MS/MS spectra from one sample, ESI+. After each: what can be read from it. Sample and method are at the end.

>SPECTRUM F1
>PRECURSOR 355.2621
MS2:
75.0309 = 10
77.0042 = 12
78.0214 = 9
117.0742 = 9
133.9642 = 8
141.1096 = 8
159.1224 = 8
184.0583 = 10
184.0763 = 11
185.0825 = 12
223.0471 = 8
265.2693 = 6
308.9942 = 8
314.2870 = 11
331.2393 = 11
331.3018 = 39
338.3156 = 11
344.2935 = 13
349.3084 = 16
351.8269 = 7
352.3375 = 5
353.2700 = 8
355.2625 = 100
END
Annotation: The ion is C22H36NaO2+. This ion alone may not settle the call. Some main peaks are unassigned, so the spectrum may be mixed. Eluted at 648 s.

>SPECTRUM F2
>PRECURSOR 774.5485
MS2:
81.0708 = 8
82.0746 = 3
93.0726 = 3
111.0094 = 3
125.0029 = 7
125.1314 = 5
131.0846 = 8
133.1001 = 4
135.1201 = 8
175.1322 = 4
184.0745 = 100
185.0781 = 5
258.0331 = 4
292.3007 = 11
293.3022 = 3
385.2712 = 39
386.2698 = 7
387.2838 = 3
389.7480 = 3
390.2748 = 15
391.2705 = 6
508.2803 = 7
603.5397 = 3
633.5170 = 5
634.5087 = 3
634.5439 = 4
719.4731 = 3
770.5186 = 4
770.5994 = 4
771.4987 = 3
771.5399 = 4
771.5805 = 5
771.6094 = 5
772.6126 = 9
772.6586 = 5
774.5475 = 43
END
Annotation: The ion is C45H77NO7P+. Likely class: Glycerophospholipids. This scan alone may not settle the call. Eluted at 669 s.
Peaks:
  81.0708 C6H9+
  184.0745 C5H15NO4P+
  292.3007 C20H38N+
  385.2712 C18H42O6P+
  386.2698 C24H36NO3+
  774.5475 C45H77NO7P+ (precursor)

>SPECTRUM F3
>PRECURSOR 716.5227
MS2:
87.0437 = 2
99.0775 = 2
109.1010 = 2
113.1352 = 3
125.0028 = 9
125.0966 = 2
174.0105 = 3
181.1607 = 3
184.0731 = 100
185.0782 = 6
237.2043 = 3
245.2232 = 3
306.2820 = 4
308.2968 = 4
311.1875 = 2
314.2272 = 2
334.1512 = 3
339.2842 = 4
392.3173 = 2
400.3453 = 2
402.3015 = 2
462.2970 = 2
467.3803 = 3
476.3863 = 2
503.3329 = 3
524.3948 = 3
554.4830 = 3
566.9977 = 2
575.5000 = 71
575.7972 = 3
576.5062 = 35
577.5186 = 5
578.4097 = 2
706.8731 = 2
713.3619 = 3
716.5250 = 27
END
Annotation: The ion is C39H75NO8P+. Likely class: Glycerophospholipids. This scan alone may not settle the call. Eluted at 676 s.
Peaks:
  184.0731 C5H15NO4P+
  577.5186 C37H69O4+ (loss of C2H6NO4P)
  716.5250 C39H75NO8P+ (precursor)

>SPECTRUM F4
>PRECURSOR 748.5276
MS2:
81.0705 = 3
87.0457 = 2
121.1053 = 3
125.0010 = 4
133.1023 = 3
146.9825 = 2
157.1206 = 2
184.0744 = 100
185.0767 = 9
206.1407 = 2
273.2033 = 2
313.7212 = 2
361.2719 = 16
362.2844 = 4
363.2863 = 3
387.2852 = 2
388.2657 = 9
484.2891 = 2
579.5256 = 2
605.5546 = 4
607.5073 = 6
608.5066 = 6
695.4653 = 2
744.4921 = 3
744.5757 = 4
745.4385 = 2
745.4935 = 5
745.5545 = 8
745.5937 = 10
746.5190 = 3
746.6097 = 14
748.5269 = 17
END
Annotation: Best ion formula, uncertain: C43H75NO7P+. Likely class: Glycerophospholipids. Eluted at 786 s.
Peaks:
  125.0010 C2H6O4P+
  184.0744 C5H15NO4P+
  388.2657 C27H34NO+
  608.5066 C40H66NO3+ (loss of C3H9O4P)
  748.5269 C43H75NO7P+ (precursor)

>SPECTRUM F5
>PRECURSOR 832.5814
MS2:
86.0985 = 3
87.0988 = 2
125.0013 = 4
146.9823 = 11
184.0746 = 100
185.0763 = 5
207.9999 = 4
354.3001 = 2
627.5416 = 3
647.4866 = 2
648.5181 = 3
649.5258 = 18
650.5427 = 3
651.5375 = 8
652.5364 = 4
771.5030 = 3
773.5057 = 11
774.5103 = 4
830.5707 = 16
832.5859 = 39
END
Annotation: Best ion formula, uncertain: C46H84NNaO8P+. Likely class: Glycerophospholipids. Eluted at 793 s.
Peaks:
  146.9823 C2H5NaO4P+
  651.5375 C43H71O4+ (loss of C3H13NNaO4P)
  832.5859 C46H84NNaO8P+ (precursor)

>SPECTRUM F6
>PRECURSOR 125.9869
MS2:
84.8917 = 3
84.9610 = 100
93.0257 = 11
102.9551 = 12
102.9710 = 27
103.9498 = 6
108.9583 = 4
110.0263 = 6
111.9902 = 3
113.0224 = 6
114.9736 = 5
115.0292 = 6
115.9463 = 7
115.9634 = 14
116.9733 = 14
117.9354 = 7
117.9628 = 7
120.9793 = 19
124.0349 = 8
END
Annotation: Reads as inorganic or metal-containing ion. Eluted at 817 s.

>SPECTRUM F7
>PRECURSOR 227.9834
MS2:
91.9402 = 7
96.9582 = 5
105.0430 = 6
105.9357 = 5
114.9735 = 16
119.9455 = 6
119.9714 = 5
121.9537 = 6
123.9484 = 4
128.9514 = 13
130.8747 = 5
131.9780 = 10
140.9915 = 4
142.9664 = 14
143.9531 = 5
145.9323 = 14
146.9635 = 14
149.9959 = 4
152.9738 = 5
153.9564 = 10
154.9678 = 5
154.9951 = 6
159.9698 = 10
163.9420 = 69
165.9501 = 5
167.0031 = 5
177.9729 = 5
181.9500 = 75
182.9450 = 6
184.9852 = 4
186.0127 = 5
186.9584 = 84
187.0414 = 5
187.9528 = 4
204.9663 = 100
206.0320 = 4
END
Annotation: Reads as inorganic or metal-containing ion. Eluted at 825 s.

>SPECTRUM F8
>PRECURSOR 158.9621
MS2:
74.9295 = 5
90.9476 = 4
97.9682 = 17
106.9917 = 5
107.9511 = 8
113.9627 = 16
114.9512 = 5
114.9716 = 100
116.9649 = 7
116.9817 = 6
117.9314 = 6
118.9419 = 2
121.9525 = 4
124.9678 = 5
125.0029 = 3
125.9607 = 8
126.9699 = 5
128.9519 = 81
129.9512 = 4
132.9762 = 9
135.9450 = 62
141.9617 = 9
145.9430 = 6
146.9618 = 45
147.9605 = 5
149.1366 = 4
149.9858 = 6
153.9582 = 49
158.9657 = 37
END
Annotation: Reads as inorganic or metal-containing ion. Eluted at 826 s.

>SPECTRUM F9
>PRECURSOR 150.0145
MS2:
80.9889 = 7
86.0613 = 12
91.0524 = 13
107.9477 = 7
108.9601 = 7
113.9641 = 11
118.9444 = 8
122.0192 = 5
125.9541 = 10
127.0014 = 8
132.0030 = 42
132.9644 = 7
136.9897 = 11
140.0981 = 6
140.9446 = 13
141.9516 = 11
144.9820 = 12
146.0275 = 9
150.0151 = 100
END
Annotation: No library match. Formula: undetermined. Neutral losses: H2O to 132.0030, CO to 122.0192. Eluted at 827 s.

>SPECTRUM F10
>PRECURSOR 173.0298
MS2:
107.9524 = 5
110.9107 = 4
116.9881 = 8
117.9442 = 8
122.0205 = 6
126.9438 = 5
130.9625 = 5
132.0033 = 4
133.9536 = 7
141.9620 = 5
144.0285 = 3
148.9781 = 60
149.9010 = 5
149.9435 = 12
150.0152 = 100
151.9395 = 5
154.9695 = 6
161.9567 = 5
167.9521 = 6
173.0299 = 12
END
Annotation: Reads as inorganic or metal-containing ion. Eluted at 838 s.

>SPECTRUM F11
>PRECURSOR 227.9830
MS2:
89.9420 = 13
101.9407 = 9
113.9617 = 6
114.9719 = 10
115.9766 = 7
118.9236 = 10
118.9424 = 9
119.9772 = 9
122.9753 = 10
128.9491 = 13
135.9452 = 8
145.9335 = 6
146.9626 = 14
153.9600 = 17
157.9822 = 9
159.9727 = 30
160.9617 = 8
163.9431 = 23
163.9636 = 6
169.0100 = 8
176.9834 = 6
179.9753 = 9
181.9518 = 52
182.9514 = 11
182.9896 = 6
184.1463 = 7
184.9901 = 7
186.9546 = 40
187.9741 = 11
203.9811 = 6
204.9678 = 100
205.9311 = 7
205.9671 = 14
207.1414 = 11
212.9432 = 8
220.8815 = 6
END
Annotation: Reads as inorganic or metal-containing ion. Eluted at 857 s.

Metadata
Source: Mus musculus
Mass spectrometer: maXis
Study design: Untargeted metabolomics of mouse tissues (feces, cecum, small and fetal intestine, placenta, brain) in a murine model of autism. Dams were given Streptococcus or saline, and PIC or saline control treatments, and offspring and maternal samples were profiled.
Material: placenta
Treatment: control with PIC
Dataset: CalTech murine model autism study
Tags: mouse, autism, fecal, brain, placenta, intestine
